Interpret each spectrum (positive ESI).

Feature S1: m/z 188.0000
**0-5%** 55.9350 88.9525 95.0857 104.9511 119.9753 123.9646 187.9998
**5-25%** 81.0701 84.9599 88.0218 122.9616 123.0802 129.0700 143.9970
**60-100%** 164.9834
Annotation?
Likely inorganic or metal-containing ion. A better scan would help confirm this. (p = 0.77). Retention time: 2.7 min.

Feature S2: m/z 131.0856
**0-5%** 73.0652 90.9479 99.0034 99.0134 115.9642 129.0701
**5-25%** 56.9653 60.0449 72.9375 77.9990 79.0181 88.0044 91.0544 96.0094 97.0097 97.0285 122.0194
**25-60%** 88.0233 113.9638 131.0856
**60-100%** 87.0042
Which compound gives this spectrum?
Best ion formula, uncertain: C10H11+. A better scan would help confirm this. Some main peaks are unassigned, so the spectrum may be mixed. Retention time: 2.8 min.

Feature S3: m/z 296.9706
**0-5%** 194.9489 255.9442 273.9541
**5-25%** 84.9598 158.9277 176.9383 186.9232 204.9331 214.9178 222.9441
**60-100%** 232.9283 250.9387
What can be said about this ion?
Likely inorganic or metal-containing ion. (p = 0.80). Retention time: 2.8 min.

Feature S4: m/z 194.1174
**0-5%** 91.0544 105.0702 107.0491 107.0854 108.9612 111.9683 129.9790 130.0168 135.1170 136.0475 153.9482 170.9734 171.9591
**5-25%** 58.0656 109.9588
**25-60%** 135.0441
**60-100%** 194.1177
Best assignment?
[M]+ of C11H16NO2; best candidate, uncertain: (4-carboxyphenyl)methyl-trimethylazanium, C[N+](C)(C)Cc1ccc(C(=O)O)cc1. (p = 0.54). Retention time: 2.7 min.
Annotated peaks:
- m/z 194.1177 precursor
- m/z 135.1170 C10H15+ (loss of CHNO2)
- m/z 135.0441 C8H7O2+ (loss of C3H9N)
- m/z 58.0656 C3H8N+ (loss of C8H8O2)
Structure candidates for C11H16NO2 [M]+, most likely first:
- (4-carboxyphenyl)methyl-trimethylazanium, C[N+](C)(C)Cc1ccc(C(=O)O)cc1: 0.54
- (3-carboxyphenyl)methyl-trimethylazanium, C[N+](C)(C)Cc1cccc(C(=O)O)c1: 0.06
- not listed: 0.40

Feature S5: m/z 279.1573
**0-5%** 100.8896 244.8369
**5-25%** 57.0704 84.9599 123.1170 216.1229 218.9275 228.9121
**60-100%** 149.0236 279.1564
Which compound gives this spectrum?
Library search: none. Formula candidates: C16H23O4+ 0.08. Fragments with one fitting formula: 123.1170 C9H15+, 57.0704 C4H9+. Retention time: 2.7 min.

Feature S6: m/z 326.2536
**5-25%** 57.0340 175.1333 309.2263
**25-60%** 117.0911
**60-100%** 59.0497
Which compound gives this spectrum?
[M+NH4]+ of C15H32O6, probably PPG (5), CC(O)COC(C)COC(C)COC(C)COC(C)CO. (p = 0.71). Retention time: 2.8 min.
Annotated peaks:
- m/z 309.2263 C15H33O6+ (loss of NH3)
- m/z 175.1333 C9H19O3+ (loss of C6H17NO3)
- m/z 117.0911 C6H13O2+
- m/z 59.0497 C3H7O+
- m/z 57.0340 C3H5O+
Structure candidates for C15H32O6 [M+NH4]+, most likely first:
- PPG (5), CC(O)COC(C)COC(C)COC(C)COC(C)CO: 0.71
- OCCCOCCCOCCCOCCCOCCCO: 0.09
- CC(O)COCC(C)OC(C)COCC(C)OC(C)CO: 0.03
- not listed: 0.17

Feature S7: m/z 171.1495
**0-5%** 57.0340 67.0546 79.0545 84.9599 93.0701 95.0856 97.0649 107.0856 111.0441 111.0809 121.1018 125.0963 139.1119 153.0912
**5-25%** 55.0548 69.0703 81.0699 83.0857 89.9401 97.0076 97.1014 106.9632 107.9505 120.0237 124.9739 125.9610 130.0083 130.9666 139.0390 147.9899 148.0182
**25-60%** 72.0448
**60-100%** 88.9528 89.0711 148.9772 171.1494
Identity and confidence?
Ion C9H19N2O+, likely [M+H]+ of C9H18N2O; structure open. Retention time: 2.7 min.

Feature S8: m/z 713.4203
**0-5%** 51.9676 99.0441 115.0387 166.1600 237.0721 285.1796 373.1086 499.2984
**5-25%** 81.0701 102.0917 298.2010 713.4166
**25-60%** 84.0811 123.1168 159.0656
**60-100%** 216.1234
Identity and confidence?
Best ion formula, uncertain: C36H61N2O12+. (p = 0.67). Retention time: 2.7 min.
Annotated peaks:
- m/z 713.4166 precursor
- m/z 298.2010 C16H28NO4+
- m/z 216.1234 C10H18NO4+
- m/z 159.0656 C7H11O4+
- m/z 123.1168 C9H15+
- m/z 115.0387 C5H7O3+
- m/z 102.0917 C5H12NO+
- m/z 84.0811 C5H10N+
- m/z 81.0701 C6H9+

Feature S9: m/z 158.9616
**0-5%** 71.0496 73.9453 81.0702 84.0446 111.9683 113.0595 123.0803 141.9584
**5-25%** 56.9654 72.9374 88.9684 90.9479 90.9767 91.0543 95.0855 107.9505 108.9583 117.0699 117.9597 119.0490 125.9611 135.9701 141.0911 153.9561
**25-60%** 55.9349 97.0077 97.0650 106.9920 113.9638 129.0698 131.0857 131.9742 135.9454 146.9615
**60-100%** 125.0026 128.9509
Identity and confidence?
Reads as iron adduct ion (FeC3H5NO3+). (p = 0.97). Retention time: 2.7 min.

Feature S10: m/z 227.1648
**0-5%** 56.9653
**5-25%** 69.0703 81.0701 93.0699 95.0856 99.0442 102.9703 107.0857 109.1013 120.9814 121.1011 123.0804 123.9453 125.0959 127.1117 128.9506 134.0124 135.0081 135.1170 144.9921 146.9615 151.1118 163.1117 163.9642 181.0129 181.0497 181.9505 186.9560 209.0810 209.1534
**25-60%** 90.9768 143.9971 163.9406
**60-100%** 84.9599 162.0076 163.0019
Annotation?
Composition C13H23O3+; not identified further. Another ion of the same compound would help confirm this. Some main peaks are unassigned, so the spectrum may be mixed. Retention time: 2.9 min.

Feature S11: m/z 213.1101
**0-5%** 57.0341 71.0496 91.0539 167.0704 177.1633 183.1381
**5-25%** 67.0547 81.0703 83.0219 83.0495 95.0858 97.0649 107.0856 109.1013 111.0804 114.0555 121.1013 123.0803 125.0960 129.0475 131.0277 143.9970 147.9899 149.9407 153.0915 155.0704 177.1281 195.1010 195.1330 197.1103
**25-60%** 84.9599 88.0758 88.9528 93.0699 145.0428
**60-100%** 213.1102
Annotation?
Best ion formula, uncertain: C9H18NaO4+. This spectrum alone may not be enough to confirm it. Retention time: 2.8 min.

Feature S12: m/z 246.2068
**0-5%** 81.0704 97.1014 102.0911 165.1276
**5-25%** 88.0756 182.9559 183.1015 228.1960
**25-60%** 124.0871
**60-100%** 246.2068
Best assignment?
Best ion formula, uncertain: C13H28NO3+. Retention time: 2.7 min.

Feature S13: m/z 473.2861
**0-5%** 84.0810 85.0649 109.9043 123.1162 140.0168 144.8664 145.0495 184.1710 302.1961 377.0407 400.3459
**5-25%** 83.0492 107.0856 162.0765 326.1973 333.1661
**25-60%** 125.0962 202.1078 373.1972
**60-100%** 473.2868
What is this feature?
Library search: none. Formula candidates: C23H41N2O8+ 0.23. Fragments with one fitting formula: 107.0856 C8H11+. Retention time: 2.9 min.

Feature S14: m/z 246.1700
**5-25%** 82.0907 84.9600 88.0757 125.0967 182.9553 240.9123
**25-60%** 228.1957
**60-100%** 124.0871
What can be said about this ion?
Best ion formula, uncertain: C12H24NO4+. A better scan would help confirm this. Retention time: 2.9 min.

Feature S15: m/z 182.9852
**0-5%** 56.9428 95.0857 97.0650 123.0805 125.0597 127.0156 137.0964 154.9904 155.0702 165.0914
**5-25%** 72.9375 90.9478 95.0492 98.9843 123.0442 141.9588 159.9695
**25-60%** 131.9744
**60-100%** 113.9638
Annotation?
Likely inorganic or metal-containing ion. (p = 0.80). Retention time: 2.7 min.

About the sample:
MS platform: Q Exactive
Method: C18 positive ESI, Q Exactive
Run type: blank
Title: Amerindians UrbanizationGradient
